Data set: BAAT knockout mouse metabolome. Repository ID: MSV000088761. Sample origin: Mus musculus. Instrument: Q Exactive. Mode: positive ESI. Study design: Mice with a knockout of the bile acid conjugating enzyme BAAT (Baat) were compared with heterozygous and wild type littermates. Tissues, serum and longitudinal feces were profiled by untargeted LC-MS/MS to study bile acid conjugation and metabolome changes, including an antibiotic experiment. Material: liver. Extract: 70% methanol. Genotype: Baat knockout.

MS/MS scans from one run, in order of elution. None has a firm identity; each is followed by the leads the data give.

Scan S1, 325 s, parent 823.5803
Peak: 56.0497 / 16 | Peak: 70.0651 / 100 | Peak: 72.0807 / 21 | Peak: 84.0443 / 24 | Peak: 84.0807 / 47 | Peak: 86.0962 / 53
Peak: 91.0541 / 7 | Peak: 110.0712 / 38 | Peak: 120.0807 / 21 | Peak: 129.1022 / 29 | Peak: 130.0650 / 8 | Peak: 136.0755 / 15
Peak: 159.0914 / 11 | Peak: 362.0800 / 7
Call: By mass alone: 159.0914 C10H11N2+, 136.0755 C8H10NO+, 130.0650 C9H8N+, 129.1022 C6H13N2O+, 120.0807 C8H10N+, 91.0541 C7H7+, 86.0962 C5H12N+, 84.0807 C5H10N+, 84.0443 C4H6NO+, 72.0807 C4H10N+, 70.0651 C4H8N+, 56.0497 C3H6N+. No formula scored well. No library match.

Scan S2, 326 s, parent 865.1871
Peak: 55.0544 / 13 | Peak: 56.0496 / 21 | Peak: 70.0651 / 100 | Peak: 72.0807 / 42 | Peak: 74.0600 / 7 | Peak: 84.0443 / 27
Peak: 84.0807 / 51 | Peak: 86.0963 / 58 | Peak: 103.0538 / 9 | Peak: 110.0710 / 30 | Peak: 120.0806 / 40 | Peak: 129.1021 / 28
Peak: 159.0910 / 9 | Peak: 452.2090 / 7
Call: By mass alone: 159.0910 C10H11N2+, 129.1021 C6H13N2O+, 120.0806 C8H10N+, 110.0710 C5H8N3+, 103.0538 C8H7+, 86.0963 C5H12N+, 84.0807 C5H10N+, 84.0443 C4H6NO+, 74.0600 C3H8NO+, 72.0807 C4H10N+, 70.0651 C4H8N+, 56.0496 C3H6N+, 55.0544 C4H7+. No formula scored well. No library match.

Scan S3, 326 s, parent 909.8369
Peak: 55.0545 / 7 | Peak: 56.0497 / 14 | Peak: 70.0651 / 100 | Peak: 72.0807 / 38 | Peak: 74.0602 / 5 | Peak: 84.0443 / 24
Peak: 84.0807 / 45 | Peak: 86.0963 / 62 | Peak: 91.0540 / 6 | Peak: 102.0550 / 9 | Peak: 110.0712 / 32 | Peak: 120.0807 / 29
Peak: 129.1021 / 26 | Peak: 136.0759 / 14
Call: By mass alone: 136.0759 C8H10NO+, 129.1021 C6H13N2O+, 120.0807 C8H10N+, 110.0712 C5H8N3+, 102.0550 C4H8NO2+, 91.0540 C7H7+, 86.0963 C5H12N+, 84.0807 C5H10N+, 84.0443 C4H6NO+, 72.0807 C4H10N+, 70.0651 C4H8N+, 56.0497 C3H6N+, 55.0545 C4H7+. No formula scored well. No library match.

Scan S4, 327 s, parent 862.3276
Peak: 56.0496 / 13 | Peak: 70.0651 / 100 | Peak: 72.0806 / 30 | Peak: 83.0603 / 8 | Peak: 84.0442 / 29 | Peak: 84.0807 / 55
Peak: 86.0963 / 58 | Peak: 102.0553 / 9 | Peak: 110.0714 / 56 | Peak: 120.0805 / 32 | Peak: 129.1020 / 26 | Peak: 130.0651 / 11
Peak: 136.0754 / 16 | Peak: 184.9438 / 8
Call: By mass alone: 130.0651 C9H8N+, 120.0805 C8H10N+, 102.0553 C4H8NO2+, 86.0963 C5H12N+, 84.0807 C5H10N+, 84.0442 C4H6NO+, 83.0603 C4H7N2+, 72.0806 C4H10N+, 70.0651 C4H8N+, 56.0496 C3H6N+. No formula scored well. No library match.

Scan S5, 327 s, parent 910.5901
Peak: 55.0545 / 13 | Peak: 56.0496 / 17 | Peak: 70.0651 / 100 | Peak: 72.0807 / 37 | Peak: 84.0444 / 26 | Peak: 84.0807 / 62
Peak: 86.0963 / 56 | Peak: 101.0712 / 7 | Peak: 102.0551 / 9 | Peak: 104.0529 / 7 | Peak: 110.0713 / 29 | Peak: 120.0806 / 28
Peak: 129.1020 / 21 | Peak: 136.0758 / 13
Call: By mass alone: 136.0758 C8H10NO+, 129.1020 C6H13N2O+, 120.0806 C8H10N+, 102.0551 C4H8NO2+, 101.0712 C4H9N2O+, 86.0963 C5H12N+, 84.0807 C5H10N+, 84.0444 C4H6NO+, 72.0807 C4H10N+, 70.0651 C4H8N+, 56.0496 C3H6N+, 55.0545 C4H7+. No formula scored well. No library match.

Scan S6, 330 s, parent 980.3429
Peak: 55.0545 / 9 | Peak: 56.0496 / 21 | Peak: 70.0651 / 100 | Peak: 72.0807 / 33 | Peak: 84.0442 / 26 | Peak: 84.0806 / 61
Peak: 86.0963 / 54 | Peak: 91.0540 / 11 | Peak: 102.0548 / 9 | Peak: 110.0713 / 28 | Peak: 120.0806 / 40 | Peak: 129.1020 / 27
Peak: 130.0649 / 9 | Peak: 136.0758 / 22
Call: By mass alone: 136.0758 C8H10NO+, 130.0649 C9H8N+, 120.0806 C8H10N+, 102.0548 C4H8NO2+, 91.0540 C7H7+, 86.0963 C5H12N+, 84.0806 C5H10N+, 84.0442 C4H6NO+, 72.0807 C4H10N+, 70.0651 C4H8N+, 56.0496 C3H6N+, 55.0545 C4H7+. No formula scored well. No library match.

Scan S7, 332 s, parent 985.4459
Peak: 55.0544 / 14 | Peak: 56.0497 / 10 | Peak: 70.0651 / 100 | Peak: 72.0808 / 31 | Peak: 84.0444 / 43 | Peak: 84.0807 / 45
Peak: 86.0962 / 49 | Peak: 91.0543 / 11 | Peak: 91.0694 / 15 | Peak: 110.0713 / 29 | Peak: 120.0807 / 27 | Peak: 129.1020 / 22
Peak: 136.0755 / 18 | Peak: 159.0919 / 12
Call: By mass alone: 159.0919 C10H11N2+, 136.0755 C8H10NO+, 129.1020 C6H13N2O+, 120.0807 C8H10N+, 91.0543 C7H7+, 86.0962 C5H12N+, 84.0807 C5H10N+, 84.0444 C4H6NO+, 72.0808 C4H10N+, 70.0651 C4H8N+, 56.0497 C3H6N+, 55.0544 C4H7+. No formula scored well. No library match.

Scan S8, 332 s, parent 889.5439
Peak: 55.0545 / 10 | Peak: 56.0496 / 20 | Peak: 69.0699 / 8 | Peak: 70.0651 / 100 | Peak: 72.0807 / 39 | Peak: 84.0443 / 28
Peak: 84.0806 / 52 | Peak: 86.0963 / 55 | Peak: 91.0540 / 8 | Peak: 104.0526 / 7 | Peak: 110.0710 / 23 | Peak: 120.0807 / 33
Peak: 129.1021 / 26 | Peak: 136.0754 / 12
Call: By mass alone: 129.1021 C6H13N2O+, 120.0807 C8H10N+, 110.0710 C5H8N3+, 91.0540 C7H7+, 86.0963 C5H12N+, 84.0806 C5H10N+, 84.0443 C4H6NO+, 72.0807 C4H10N+, 70.0651 C4H8N+, 69.0699 C5H9+, 56.0496 C3H6N+, 55.0545 C4H7+. No formula scored well. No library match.
